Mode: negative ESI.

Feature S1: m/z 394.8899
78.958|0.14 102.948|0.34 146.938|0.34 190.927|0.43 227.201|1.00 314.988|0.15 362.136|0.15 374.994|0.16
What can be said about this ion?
Reads as inorganic or metal-containing ion. Confidence 0.80. The spectrum may be mixed. Retention 479 s. Collision energy 40.

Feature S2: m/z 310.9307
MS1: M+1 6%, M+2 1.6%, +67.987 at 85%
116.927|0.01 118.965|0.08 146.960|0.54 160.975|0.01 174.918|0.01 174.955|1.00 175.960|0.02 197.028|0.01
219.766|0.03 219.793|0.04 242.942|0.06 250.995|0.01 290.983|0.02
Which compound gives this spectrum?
Reads as inorganic or metal-containing ion. Confidence 0.80. Retention 479 s. Collision energy 40.

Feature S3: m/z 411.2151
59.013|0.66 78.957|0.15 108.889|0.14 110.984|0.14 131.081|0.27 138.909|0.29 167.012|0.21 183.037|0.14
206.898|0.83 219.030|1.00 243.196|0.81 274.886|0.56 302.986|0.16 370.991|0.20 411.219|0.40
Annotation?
No formula scored well. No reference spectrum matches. The spectrum may be mixed. Retention 479 s. Collision energy 40.

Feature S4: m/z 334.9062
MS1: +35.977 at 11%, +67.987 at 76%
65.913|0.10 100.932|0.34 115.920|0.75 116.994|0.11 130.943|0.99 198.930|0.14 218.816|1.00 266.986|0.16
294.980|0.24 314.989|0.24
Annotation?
Reads as inorganic or metal-containing ion. Confidence 0.80. Retention 480 s. Collision energy 40.

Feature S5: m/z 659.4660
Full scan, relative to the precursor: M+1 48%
78.958|0.11(O3P-) 112.985|0.04 120.959|0.04 148.170|0.04 253.217|1.00(C16H29O2-) 255.233|0.35(C16H31O2-) 256.944|0.04 316.055|0.04
325.350|0.04 486.001|0.04 659.468|0.20(C36H68O8P- (precursor))
Which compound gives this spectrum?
Ion C36H68O8P-, likely [M-H]- of C36H69O8P; structure open. Class: Glycerophospholipids. Confidence 0.97. Retention 480 s. Collision energy 40.
Structure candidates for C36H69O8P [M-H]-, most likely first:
CCCCC=CCCCCCCCCCC(=O)OC(COC(=O)CCCCCCCCCCCCCCC)COP(=O)(O)OC (29%)
something else (71%)

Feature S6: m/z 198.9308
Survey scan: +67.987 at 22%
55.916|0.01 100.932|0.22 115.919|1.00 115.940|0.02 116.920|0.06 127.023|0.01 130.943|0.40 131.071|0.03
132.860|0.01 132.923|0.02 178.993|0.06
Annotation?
Reads as inorganic or metal-containing ion. Confidence 0.80. Retention 480 s. Collision energy 40.

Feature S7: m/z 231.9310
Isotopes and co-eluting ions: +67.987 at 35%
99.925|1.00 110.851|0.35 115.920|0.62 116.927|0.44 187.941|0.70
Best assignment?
Reads as inorganic or metal-containing ion. Confidence 0.65. Retention 480 s. Collision energy 40.

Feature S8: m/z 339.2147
82.986|0.09 96.959|0.36 170.977|0.16 171.102|0.25(C9H15O3-) 174.915|0.09 271.227|1.00(C16H31O3- (loss of CHNaO2)) 278.986|0.14 290.984|0.11
298.991|0.18 318.981|0.09 339.214|0.55(C17H32NaO5- (precursor))
Best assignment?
Best ion formula, uncertain: C17H32NaO5-. Another ion of the same compound would help confirm this. Confidence 0.80. The spectrum may be mixed. Retention 480 s. Collision energy 40.

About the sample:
Source: Edwardsiella tarda
Mass spectrometer: Agilent 6470A
Sample: strain: ATCC 15947; treatment: exogenous L-arginine; material: Bacterial cells; time: 5 h; medium: M9 minimal medium; chromatography: Normal phase; Agilent ZORBAX Eclipse Plus C18 (100 x 2.1 mm, 3.5 µm)
Data set: Impact of Exogenous Arginine Addition on the Bacterial Metabolome
Repository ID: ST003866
